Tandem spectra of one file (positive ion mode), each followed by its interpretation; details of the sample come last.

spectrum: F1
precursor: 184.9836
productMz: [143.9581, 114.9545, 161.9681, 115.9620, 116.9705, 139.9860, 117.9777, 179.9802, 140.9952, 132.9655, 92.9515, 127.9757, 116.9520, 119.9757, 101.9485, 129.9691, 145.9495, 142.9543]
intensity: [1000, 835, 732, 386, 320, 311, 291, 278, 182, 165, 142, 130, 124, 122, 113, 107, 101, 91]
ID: Reads as inorganic or metal-containing ion. (p = 0.80). Elutes at 451 s.

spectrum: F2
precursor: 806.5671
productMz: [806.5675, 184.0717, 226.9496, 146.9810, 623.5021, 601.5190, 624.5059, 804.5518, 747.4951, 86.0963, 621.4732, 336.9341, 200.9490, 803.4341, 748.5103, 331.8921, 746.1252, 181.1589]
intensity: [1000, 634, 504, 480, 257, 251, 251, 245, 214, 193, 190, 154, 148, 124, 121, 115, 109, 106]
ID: Ion formula C46H81NO8P+; adduct and structure open. A better scan would help confirm this. Elutes at 448 s.

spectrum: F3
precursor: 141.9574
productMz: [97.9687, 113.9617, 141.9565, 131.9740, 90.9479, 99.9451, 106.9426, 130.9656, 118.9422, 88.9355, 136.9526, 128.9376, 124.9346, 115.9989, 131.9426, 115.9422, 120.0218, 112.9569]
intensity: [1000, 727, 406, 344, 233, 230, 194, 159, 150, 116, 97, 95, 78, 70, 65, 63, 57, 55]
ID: Reads as inorganic or metal-containing ion. (p = 0.80). Elutes at 454 s.

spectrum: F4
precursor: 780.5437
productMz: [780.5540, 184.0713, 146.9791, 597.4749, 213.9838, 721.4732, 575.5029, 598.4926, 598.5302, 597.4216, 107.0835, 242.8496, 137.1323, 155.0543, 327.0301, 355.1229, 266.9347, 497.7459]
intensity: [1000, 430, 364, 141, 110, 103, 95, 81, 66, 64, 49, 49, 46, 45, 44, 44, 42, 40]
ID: Tentative composition C42H80NNaO8P+. A better scan would help confirm this. (p = 0.84). Elutes at 440 s.
Peaks:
- 137.1323 C10H17+
- 721.4732 C39H71NaO8P+ (C3H9N lost)
- 780.5540 C42H80NNaO8P+ (precursor)

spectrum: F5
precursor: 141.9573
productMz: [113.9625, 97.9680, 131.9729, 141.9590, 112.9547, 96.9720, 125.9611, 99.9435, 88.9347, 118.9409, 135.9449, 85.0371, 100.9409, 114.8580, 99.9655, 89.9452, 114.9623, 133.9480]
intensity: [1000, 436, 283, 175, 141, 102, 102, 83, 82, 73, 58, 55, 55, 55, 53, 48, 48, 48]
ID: Reads as inorganic or metal-containing ion. (p = 0.80). Elutes at 454 s.

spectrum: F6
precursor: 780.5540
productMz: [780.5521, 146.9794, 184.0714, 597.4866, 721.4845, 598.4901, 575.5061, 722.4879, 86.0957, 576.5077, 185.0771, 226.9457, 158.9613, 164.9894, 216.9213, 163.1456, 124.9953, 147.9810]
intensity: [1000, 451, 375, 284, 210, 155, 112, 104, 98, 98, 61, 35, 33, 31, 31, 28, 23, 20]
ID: Ion formula C42H80NNaO8P+; adduct and structure open. Class: Glycerophospholipids. This ion alone may not settle the call. (p = 0.96). Elutes at 448 s.
Peaks:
- 86.0957 C5H12N+
- 575.5061 C37H67O4+
- 780.5521 C42H80NNaO8P+ (precursor)

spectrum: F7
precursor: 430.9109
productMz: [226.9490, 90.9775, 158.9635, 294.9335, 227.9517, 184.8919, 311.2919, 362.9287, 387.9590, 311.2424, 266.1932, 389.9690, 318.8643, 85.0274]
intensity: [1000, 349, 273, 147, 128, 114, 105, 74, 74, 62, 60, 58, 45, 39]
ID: Reads as inorganic or metal-containing ion. (p = 0.80). Elutes at 449 s.

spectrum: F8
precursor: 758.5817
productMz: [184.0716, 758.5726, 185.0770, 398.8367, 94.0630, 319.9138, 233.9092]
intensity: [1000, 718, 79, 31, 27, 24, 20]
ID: A weak lead: SM 36:4;O3, C41H77N2O7P, [M+NH4]+. (p = 0.58). Elutes at 438 s.

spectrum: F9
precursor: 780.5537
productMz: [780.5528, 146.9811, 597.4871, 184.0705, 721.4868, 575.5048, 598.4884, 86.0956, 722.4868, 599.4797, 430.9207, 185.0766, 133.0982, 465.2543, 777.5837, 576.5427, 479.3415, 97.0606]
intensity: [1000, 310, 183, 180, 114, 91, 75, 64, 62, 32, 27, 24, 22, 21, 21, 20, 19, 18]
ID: Likely the lipid PC 34:2 (C42H80NO8P, [M+Na]+). This ion alone may not settle the call. (p = 0.90). Elutes at 446 s.
Peaks:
- 86.0956 C5H12N+
- 97.0606 C4H10NaO+
- 146.9811 C2H5NaO4P+
- 575.5048 C37H67O4+
- 780.5528 C42H80NNaO8P+ (precursor)

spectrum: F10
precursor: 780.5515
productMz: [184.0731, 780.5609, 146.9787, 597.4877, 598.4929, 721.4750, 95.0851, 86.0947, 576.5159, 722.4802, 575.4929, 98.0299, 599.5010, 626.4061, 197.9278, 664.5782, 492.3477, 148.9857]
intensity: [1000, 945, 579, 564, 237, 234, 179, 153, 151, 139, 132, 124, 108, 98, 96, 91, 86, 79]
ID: Losses from the precursor: C3H9N to 721.4750. Small ions: 86.0947 C5H12N+. Formula: undetermined. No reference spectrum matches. Elutes at 441 s.

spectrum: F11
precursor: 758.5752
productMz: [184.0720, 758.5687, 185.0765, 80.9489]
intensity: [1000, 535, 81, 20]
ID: A weak lead: PC 34:2, C42H80NO8P, [M+H]+. A better scan would help confirm this. (p = 0.50). Elutes at 442 s.
Peaks:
- 184.0720 C5H15NO4P+
- 758.5687 C42H81NO8P+ (precursor)

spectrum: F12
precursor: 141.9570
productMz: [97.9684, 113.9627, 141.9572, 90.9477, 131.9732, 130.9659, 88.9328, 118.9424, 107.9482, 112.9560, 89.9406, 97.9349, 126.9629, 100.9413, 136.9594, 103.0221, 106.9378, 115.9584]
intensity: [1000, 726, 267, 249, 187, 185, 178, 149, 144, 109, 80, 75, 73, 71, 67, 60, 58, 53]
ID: Reads as inorganic or metal-containing ion. (p = 0.80). Elutes at 455 s.

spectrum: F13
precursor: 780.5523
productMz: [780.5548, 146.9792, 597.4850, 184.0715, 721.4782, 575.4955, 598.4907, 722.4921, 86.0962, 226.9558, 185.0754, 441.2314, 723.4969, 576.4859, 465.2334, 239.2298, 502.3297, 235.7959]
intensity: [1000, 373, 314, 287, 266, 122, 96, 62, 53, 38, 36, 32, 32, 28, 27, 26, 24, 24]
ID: Ion formula C42H80NNaO8P+; adduct and structure open. Class: Glycerophospholipids. This ion alone may not settle the call. (p = 0.96). Elutes at 448 s.
Peaks:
- 86.0962 C5H12N+
- 465.2334 C23H39NaO6P+
- 721.4782 C39H71NaO8P+ (C3H9N lost)
- 723.4969 C39H73NaO8P+ (C3H7N lost)
- 780.5548 C42H80NNaO8P+ (precursor)

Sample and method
Organism: Homo sapiens
Mass spectrometer: maXis
Study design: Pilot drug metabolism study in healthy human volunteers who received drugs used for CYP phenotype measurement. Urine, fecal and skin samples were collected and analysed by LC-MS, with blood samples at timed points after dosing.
Title: DrugMetabolism
Tags: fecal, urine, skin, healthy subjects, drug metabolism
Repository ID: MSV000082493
